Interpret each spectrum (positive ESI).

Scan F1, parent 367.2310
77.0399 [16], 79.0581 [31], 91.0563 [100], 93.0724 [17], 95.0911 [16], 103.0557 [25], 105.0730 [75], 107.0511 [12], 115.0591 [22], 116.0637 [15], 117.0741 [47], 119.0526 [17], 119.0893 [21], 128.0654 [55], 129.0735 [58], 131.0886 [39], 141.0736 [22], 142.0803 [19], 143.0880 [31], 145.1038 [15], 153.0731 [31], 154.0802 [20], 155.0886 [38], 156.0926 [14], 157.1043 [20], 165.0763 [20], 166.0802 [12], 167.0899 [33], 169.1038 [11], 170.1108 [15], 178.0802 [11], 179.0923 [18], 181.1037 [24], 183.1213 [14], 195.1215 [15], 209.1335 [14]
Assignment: Tentative composition C24H31O3+. Much of the strong signal is not assigned to this ion. It comes off at 1.3 min.

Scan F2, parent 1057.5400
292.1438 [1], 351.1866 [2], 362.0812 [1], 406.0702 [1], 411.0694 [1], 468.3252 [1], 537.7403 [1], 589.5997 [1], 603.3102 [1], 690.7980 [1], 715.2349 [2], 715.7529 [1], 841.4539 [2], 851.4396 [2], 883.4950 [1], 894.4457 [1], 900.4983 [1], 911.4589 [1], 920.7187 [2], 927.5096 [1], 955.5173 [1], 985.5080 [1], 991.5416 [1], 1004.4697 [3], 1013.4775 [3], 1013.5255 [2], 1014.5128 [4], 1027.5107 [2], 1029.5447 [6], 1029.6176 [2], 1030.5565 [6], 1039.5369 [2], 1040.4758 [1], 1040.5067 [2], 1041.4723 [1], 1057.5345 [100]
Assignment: Losses from the precursor: CO to 1029.5447. It comes off at 1.6 min.

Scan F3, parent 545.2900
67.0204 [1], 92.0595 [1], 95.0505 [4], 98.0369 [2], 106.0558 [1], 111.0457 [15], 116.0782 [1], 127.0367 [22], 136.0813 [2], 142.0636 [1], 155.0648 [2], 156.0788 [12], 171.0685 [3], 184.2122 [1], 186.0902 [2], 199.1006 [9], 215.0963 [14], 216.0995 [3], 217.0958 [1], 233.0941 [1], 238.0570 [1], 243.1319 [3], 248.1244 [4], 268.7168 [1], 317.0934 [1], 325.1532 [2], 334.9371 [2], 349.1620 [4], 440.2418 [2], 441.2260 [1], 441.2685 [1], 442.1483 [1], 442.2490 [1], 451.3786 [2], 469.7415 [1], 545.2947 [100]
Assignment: Low-mass fragments fit 95.0505 C6H7O+. It comes off at 6.0 min.

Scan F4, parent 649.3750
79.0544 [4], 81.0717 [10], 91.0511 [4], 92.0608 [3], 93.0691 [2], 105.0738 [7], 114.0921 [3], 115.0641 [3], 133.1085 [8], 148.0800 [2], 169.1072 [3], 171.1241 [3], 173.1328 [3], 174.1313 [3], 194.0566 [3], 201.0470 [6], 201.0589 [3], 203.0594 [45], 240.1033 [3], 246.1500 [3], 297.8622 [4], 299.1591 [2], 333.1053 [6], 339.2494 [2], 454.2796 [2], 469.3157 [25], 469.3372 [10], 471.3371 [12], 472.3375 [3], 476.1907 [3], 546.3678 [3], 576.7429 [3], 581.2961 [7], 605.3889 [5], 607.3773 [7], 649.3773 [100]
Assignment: Low-mass fragments fit 114.0921 C6H12NO+, 79.0544 C6H7+. It comes off at 6.7 min.

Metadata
Organism or sample type: Bacillus velezensis and Gaeumannomyces graminis
Mass spectrometer: Xevo G2 Q-Tof
Preparation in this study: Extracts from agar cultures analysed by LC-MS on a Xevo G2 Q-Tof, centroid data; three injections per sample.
Treatment: co-culture with G. graminis
Setting: co-culture zone, B. velezensis side
Title: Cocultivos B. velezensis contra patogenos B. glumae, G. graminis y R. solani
